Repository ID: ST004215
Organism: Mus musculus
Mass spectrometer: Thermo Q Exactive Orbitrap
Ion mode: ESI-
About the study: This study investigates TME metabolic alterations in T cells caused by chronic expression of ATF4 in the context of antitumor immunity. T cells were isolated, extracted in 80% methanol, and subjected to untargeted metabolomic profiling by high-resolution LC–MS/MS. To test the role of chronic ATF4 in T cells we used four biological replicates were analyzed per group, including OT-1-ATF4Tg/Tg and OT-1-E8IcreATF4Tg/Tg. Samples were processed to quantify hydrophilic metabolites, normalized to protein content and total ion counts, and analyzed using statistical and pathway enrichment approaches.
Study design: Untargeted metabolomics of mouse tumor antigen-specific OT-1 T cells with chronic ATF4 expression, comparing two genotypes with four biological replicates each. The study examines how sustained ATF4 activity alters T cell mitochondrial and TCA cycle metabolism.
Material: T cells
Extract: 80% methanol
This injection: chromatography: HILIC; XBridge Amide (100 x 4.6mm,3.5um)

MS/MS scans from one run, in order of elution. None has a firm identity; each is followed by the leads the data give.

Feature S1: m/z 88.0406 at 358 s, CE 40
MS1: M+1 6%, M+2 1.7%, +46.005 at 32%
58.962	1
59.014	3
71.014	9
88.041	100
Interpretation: Ion C3H6NO2-, likely [M-H]- of C3H7NO2; structure open. (p = 0.71).
Chance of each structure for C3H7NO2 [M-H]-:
  3-amino-2-hydroxypropanal, NCC(O)C=O (in silico), p=0.07
  Alanine, CC(N)C(=O)O, p=0.06
  beta-Alanine, NCCC(=O)O, p=0.03
  other, p=0.84
Peak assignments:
  59.014: C2H3O2-
  71.014: C3H3O2-
  88.041: precursor

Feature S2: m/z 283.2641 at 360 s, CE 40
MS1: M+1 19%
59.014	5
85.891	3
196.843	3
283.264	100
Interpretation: Ion C18H35O2-, likely [M-H]- of C18H36O2; structure open.

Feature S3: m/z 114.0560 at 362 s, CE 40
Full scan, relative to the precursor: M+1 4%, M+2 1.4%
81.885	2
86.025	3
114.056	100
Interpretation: Composition C5H8NO2-; not identified further. A better scan would help confirm this. (p = 0.96).
Peak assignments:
  86.025: C3H4NO2-
  114.056: precursor

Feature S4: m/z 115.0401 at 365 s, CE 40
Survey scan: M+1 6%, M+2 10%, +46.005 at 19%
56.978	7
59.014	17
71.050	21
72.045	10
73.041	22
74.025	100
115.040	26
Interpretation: Ion C5H7O3-, likely [M-H]- of C5H8O3; structure open. Much of the strong signal is not assigned to this ion.

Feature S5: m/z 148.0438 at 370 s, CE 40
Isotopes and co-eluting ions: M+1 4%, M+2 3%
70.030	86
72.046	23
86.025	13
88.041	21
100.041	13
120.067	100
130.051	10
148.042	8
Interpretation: Composition C5H10NO2S-; not identified further. Likely class: Carboxylic acids and derivatives. (p = 0.94).
Peak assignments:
  70.030: C3H4NO-
  72.046: C3H6NO-
  86.025: C3H4NO2-
  88.041: C3H6NO2-
  100.041: C4H6NO2-
  148.042: precursor

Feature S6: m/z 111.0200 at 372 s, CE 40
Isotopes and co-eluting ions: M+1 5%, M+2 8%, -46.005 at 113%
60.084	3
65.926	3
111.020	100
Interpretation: Composition C4H3N2O2-; not identified further. A better scan would help confirm this.

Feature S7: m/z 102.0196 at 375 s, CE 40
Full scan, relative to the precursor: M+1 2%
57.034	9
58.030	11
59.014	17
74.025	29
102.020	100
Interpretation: Tentatively N-formylglycine, O=CNCC(=O)O (C3H5NO3, [M-H]-). Likely class: Carboxylic acids and derivatives. (p = 0.68).
Chance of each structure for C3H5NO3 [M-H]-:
  N-formylglycine, O=CNCC(=O)O, p=0.68
  other, p=0.32
Peak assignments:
  58.030: C2H4NO-
  59.014: C2H3O2-
  74.025: C2H4NO2-
  102.020: precursor

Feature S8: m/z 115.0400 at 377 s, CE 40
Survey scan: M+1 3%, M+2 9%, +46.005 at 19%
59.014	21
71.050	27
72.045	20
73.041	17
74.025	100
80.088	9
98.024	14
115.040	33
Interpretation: Ion C5H7O3-, likely [M-H]- of C5H8O3; structure open. Much of the strong signal is not assigned to this ion.

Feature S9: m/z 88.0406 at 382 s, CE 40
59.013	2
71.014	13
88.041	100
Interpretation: Tentatively Alanine, CC(N)C(=O)O or a related isomer (C3H7NO2, [M-H]-). Likely class: Carboxylic acids and derivatives. (p = 0.53) The spectrum may be mixed.
Chance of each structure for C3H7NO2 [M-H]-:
  Alanine, CC(N)C(=O)O, p=0.41
  beta-Alanine, NCCC(=O)O, p=0.06
  other, p=0.53
Peak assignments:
  59.013: C2H3O2-
  71.014: C3H3O2-
  88.041: precursor

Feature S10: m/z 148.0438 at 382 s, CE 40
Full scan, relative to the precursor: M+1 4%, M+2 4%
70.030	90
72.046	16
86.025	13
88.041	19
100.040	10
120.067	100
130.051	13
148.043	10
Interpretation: Composition C5H10NO2S-; not identified further. Likely class: Carboxylic acids and derivatives. (p = 0.94).
Peak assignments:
  70.030: C3H4NO-
  72.046: C3H6NO-
  86.025: C3H4NO2-
  88.041: C3H6NO2-
  100.040: C4H6NO2-
  148.043: precursor

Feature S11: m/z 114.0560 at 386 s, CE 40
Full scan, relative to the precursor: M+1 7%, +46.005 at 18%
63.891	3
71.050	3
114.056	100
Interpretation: Ion C5H8NO2-, likely [M-H]- of C5H9NO2; structure open. A better scan would help confirm this. (p = 0.82).
Peak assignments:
  71.050: C4H7O-
  114.056: precursor

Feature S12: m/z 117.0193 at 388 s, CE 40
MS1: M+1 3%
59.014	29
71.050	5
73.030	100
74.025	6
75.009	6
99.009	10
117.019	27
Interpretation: [M-H]- of C4H6O4, probably Succinic acid, O=C(O)CCC(=O)O. (p = 0.78).
Chance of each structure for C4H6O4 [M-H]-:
  Succinic acid, O=C(O)CCC(=O)O, p=0.78
  other, p=0.22
Peak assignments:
  59.014: C2H3O2- acetate or sugar cross-ring ion
  73.030: C3H5O2-
  75.009: C2H3O3-
  99.009: C4H3O3-
  117.019: precursor

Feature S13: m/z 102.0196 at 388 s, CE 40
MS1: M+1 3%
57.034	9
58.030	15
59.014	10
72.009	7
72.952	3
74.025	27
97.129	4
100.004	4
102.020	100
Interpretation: Tentatively N-formylglycine, O=CNCC(=O)O (C3H5NO3, [M-H]-). (p = 0.67).
Chance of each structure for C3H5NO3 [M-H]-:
  N-formylglycine, O=CNCC(=O)O, p=0.67
  other, p=0.33
Peak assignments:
  58.030: C2H4NO-
  59.014: C2H3O2-
  72.009: C2H2NO2-
  74.025: C2H4NO2-
  102.020: precursor

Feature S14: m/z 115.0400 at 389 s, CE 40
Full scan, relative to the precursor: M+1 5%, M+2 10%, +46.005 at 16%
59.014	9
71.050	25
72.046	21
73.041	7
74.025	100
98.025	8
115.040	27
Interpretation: Ion C5H7O3-, likely [M-H]- of C5H8O3; structure open. Much of the strong signal is not assigned to this ion.

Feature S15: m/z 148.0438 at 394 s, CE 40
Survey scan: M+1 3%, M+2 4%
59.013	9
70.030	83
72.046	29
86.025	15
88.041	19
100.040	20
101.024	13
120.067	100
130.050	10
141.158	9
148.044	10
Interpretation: Composition C5H10NO2S-; not identified further. (p = 0.94).
Peak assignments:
  59.013: C2H3O2-
  70.030: C3H4NO-
  72.046: C3H6NO-
  86.025: C3H4NO2-
  88.041: C3H6NO2-
  100.040: C4H6NO2-
  148.044: precursor

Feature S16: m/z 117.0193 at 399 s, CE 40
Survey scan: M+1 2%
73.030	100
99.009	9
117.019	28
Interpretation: [M-H]- of C4H6O4, probably Succinic acid, O=C(O)CCC(=O)O. (p = 0.78).
Chance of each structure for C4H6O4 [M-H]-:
  Succinic acid, O=C(O)CCC(=O)O, p=0.78
  other, p=0.22
Peak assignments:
  73.030: C3H5O2-
  99.009: C4H3O3-
  117.019: precursor

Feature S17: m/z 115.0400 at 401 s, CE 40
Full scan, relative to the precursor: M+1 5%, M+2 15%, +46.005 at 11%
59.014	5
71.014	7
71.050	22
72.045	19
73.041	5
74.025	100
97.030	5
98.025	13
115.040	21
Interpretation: Ion C5H7O3-, likely [M-H]- of C5H8O3; structure open. Much of the strong signal is not assigned to this ion.

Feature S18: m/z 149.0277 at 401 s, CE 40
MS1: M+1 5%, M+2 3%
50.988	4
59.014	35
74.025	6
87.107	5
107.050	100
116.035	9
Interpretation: Tentative composition C5H9O3S-. Much of the strong signal is not assigned to this ion.

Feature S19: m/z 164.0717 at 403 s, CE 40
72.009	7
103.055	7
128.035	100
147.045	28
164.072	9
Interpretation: [M-H]- of C9H11NO2: Phenylalanine, NC(Cc1ccccc1)C(=O)O. Much of the strong signal is not assigned to this ion. The spectrum may be mixed.

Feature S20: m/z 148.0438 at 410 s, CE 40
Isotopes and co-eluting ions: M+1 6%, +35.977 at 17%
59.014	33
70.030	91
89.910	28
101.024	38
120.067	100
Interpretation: Tentative composition C5H10NO2S-. A better scan would help confirm this. Much of the strong signal is not assigned to this ion.

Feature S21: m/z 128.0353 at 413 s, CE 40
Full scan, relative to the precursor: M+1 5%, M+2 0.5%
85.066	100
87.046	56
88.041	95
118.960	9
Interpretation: Composition C5H6NO3-; not identified further. A better scan would help confirm this. Much of the strong signal is not assigned to this ion.

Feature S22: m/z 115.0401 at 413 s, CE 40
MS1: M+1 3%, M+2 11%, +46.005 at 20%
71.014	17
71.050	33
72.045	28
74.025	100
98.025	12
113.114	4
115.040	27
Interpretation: Ion C5H7O3-, likely [M-H]- of C5H8O3; structure open. Much of the strong signal is not assigned to this ion.

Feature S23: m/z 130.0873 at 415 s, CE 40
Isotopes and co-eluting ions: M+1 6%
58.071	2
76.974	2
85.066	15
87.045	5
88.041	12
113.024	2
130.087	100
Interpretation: Composition C6H12NO2-; not identified further. A better scan would help confirm this. (p = 0.96).
Peak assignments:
  85.066: C5H9O-
  87.045: C4H7O2-
  88.041: C3H6NO2-
  130.087: precursor

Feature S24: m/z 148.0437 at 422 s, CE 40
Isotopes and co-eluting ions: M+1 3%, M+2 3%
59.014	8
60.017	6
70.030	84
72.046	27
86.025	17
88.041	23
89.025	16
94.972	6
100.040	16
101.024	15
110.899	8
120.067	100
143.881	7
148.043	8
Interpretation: Composition C5H10NO2S-; not identified further. (p = 0.94).
Peak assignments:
  59.014: C2H3O2-
  70.030: C3H4NO-
  72.046: C3H6NO-
  86.025: C3H4NO2-
  88.041: C3H6NO2-
  100.040: C4H6NO2-
  148.043: precursor

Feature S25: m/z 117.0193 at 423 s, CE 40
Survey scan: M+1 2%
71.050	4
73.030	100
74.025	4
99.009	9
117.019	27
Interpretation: [M-H]- of C4H6O4, probably Succinic acid, O=C(O)CCC(=O)O. (p = 0.78).
Chance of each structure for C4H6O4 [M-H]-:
  Succinic acid, O=C(O)CCC(=O)O, p=0.78
  other, p=0.22
Peak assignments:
  73.030: C3H5O2-
  99.009: C4H3O3-
  117.019: precursor

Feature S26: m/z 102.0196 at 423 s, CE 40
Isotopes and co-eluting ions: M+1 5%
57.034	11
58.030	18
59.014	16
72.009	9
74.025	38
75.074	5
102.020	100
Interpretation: Tentatively N-formylglycine, O=CNCC(=O)O (C3H5NO3, [M-H]-). (p = 0.68).
Chance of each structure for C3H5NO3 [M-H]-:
  N-formylglycine, O=CNCC(=O)O, p=0.68
  other, p=0.32
Peak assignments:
  58.030: C2H4NO-
  59.014: C2H3O2-
  72.009: C2H2NO2-
  74.025: C2H4NO2-
  102.020: precursor

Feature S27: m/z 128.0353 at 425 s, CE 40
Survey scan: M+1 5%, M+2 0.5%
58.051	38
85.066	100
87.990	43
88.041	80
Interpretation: Composition C5H6NO3-; not identified further. Much of the strong signal is not assigned to this ion.

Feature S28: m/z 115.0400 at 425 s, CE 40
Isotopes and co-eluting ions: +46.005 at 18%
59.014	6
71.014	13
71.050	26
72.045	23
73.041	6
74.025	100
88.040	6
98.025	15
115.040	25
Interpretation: Ion C5H7O3-, likely [M-H]- of C5H8O3; structure open. Much of the strong signal is not assigned to this ion.

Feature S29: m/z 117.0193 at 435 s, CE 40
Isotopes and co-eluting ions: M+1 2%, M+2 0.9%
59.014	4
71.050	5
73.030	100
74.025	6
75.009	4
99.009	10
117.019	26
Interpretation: [M-H]- of C4H6O4, probably Succinic acid, O=C(O)CCC(=O)O. (p = 0.78).
Chance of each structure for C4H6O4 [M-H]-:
  Succinic acid, O=C(O)CCC(=O)O, p=0.78
  other, p=0.22
Peak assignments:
  59.014: C2H3O2- acetate or sugar cross-ring ion
  73.030: C3H5O2-
  75.009: C2H3O3-
  99.009: C4H3O3-
  117.019: precursor
